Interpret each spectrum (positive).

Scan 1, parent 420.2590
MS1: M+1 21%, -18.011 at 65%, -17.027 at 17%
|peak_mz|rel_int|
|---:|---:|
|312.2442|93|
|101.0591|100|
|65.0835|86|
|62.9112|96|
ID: Best ion formula, uncertain: C20H38NO8+. Much of the strong signal is not assigned to this ion. RT 4.1 min. Energy setting: 30.

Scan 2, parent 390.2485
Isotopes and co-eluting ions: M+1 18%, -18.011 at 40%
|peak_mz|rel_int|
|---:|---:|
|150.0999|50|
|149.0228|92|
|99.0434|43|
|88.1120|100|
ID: Best ion formula, uncertain: C19H36NO7+. This scan alone may not settle the call. Confidence 0.77. RT 4.1 min. Energy setting: 30.

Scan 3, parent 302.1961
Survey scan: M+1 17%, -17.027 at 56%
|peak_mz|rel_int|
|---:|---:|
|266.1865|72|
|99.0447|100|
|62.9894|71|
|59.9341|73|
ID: Best ion formula, uncertain: C15H28NO5+. This scan alone may not settle the call. Much of the strong signal is not assigned to this ion. RT 4.1 min. Energy setting: 30.

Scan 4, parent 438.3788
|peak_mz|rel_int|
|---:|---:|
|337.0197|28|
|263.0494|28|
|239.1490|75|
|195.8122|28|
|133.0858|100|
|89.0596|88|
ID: Ion C23H52NO6+, likely [M+NH4]+ of C23H48O6; structure open. Class: Organooxygen compounds. Confidence 0.90. The spectrum may be mixed. RT 4.1 min. Energy setting: 30.
Possible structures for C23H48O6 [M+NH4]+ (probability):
2-[2-[2-[2-(2-tridecoxyethoxy)ethoxy]ethoxy]ethoxy]ethanol, CCCCCCCCCCCCCOCCOCCOCCOCCOCCO, p=0.15
CCCCCCCCCCCC(C)OCCOCCOCCOCCOCCO (in silico), p=0.05
other, p=0.80

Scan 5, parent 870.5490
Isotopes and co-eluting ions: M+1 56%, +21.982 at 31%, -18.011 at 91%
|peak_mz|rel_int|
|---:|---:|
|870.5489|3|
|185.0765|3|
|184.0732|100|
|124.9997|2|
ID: Best ion formula, uncertain: C46H81NO12P+. Confidence 0.82. RT 4.1 min. Energy setting: 30.
Possible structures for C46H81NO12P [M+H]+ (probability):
CCCCCC(O)C=CC1C(=O)CC(O)C1CCCCCCC(=O)OCC(COP(=O)(O)OCC[N+](C)(C)C)OC(=O)CCCCCCCCc1oc(CCC)c(C)c1C, p=0.06
CCCCCC(O)C=CC1C(=O)CC(O)C1CCCCCCC(=O)OC(COC(=O)CCCCCCCCc1oc(CCC)c(C)c1C)COP(=O)(O)OCC[N+](C)(C)C, p=0.06
other, p=0.88

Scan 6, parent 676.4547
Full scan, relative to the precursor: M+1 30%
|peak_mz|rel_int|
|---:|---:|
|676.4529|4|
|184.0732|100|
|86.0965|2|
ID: Ion C35H67NO9P+, likely [M+H]+ of C35H66NO9P; structure open. Class: Glycerophospholipids. Confidence 0.87. RT 4.1 min. Energy setting: 30.

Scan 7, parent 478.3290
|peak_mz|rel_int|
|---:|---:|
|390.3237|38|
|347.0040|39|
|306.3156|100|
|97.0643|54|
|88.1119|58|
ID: Main product ions: 306.3156 C21H40N+, 97.0643 C6H9O+, 88.1119 C5H14N+. Best ion formula, uncertain: C24H49NO6P+. Confidence 0.51. The spectrum may be mixed. RT 4.1 min. Energy setting: 30.

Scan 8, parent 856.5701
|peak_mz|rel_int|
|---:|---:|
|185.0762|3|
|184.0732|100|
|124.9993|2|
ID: Best ion formula, uncertain: C46H83NO11P+. Confidence 0.64. The spectrum may be mixed. RT 4.1 min. Energy setting: 30.

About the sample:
Species: Caenorhabditis elegans
Mass spectrometer: Thermo Orbitrap ID-X Tribrid
Sample: material: whole worms (day 1 adults); genotype: wild type; time: day 1 adult; method: positive mode lipidomics, C18; medium: NGM plates with OP50, 51 mM NaCl; chromatography: Reversed phase; Thermo Accucore Vanquish C18+ UHPLC (100 x 2.1mm, 1.5um)
Data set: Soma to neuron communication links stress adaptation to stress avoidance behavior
